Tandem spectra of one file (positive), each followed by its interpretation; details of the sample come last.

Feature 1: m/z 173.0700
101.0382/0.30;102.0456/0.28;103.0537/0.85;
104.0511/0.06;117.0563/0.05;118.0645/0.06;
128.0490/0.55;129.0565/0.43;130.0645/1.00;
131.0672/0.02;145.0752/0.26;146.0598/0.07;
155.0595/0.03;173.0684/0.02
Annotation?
Tentatively quinoline-4-carboxamide, NC(=O)c1ccnc2ccccc12 (C10H8N2O, [M+H]+). Class: Quinolines and derivatives. RT 2.6 min.
Ranked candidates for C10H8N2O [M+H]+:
quinoline-4-carboxamide, NC(=O)c1ccnc2ccccc12 0.53
other 0.47
Assigned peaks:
101.0382 C8H5+ (loss of C2H4N2O)
103.0537 C8H7+ (loss of C2H2N2O)
118.0645 C8H8N+ (loss of C2HNO)
128.0490 C9H6N+ (loss of CH3NO)
130.0645 C9H8N+ (loss of HNCO)
145.0752 C9H9N2+ (loss of CO)
146.0598 C9H8NO+ (loss of HCN)
173.0684 precursor

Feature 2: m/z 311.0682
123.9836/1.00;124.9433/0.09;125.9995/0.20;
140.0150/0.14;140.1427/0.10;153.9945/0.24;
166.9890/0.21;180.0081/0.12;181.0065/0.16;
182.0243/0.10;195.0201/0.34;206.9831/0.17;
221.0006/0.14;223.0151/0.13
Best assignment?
Candidate ion formulas, none certain: C13H15N2O5S+ (score 0.16, explains 87%). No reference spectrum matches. RT 6.9 min.

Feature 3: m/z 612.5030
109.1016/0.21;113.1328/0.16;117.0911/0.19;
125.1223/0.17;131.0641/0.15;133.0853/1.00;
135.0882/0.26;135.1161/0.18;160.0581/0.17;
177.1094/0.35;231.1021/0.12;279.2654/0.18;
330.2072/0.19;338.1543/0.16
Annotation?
Likely formula C32H66O9 ([M+NH4]+, ion C32H70NO9+). RT 22.4 min.

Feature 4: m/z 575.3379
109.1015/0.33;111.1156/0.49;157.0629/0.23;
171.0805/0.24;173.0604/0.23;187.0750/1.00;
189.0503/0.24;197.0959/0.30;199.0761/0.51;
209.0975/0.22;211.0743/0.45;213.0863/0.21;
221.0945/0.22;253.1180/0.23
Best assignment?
Low-mass fragments fit 111.1156 C8H15+, 109.1015 C8H13+. No formula scored well. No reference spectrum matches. RT 21.3 min.

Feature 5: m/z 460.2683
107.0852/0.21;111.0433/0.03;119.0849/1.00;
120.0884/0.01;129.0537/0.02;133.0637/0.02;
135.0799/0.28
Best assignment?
Low-mass fragments fit 119.0849 C9H11+, 107.0852 C8H11+. Candidate ion formulas, none certain: C26H38NO6+ (score 0.33, explains 95%). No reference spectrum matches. RT 13.7 min.

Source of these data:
Organism listed for the study: Environmental
Mass spectrometer: Agilent 6545 LC/Q-TOF
Treatment: Nilutamide
Medium: GAM medium
Title: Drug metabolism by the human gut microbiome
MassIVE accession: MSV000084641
